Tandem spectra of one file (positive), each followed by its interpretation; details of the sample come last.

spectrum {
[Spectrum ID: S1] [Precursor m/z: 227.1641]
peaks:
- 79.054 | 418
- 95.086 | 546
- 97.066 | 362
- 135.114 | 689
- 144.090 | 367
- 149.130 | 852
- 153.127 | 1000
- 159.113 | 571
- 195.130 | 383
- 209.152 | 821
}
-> Assigned ions: 209.152 C13H21O2+, 153.127 C10H17O+, 97.066 C6H9O+, 95.086 C7H11+, 79.054 C6H7+. The ion is C13H23O3+. Some main peaks are unassigned, so the spectrum may be mixed. Observed at 7.6 min.

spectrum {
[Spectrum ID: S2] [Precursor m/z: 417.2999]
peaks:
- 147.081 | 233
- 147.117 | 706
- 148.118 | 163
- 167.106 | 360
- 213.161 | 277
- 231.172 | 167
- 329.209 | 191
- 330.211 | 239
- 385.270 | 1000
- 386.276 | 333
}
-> Fragment formulas: 385.270 C25H37O3+, 147.117 C11H15+. Best ion formula, uncertain: C26H41O4+. Observed at 7.6 min.
Candidates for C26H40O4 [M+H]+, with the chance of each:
  Methandriol dipropionate, CCC(=O)OC1CCC2(C)C(=CCC3C2CCC2(C)C3CCC2(C)OC(=O)CC)C1 30%
  not listed 70%

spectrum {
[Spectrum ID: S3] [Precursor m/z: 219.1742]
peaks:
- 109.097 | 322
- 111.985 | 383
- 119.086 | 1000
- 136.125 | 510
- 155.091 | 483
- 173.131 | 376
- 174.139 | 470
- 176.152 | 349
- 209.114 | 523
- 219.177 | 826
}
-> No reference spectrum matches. Formula: undetermined. Neutral losses: C2H6O to 173.131. By mass alone: 119.086 C9H11+. Observed at 7.6 min.

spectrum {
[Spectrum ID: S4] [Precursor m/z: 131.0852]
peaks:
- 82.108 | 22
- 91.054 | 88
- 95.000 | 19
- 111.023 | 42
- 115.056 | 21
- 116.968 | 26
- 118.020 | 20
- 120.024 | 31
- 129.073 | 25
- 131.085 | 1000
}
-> Peaks explained: 115.056 C9H7+, 91.054 C7H7+. Best ion formula, uncertain: C10H11+. Observed at 7.6 min.

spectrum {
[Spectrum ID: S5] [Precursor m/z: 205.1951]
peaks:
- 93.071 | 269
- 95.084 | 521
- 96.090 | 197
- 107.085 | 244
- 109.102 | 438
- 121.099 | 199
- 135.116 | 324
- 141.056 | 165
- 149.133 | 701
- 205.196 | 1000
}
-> Peaks explained: 149.133 C11H17+, 95.084 C7H11+. The ion is C15H25+. Observed at 7.6 min.

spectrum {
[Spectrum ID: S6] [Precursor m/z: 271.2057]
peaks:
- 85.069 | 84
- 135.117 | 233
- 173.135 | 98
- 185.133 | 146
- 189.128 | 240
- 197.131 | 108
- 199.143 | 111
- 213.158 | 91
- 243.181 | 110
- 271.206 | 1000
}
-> Main product ions: 189.128 C13H17O+, 185.133 C14H17+, 135.117 C10H15+. Best ion formula, uncertain: C19H27O+. Observed at 7.5 min.

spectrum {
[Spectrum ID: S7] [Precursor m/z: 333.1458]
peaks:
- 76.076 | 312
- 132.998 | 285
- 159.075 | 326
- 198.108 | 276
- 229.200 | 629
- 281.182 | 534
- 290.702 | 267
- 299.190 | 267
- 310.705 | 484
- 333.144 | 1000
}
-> Best ion formula, uncertain: C20H22NaO3+. This ion alone may not settle the call. Some main peaks are unassigned, so the spectrum may be mixed. Observed at 7.6 min.

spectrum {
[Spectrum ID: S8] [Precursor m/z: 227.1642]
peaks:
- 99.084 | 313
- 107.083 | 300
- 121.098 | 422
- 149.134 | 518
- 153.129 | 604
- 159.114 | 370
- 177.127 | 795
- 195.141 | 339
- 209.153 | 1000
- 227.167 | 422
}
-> Peaks explained: 209.153 C13H21O2+, 177.127 C12H17O+. The ion is C13H23O3+. Some main peaks are unassigned, so the spectrum may be mixed. Observed at 7.5 min.

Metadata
Species named by the depositors: Homo sapiens
Acquired on: maXis
Study design: Personal beauty products brought in by volunteers were analysed by LC-MS/MS to catalogue ingredients that later appear on skin. The products were sampled before the study (T0) and when volunteers returned to their normal routine (weeks 7-9). Each run is one product from one volunteer.
Method: UPLC-Q-TOF maXis positive mode
Material: personal beauty product
Data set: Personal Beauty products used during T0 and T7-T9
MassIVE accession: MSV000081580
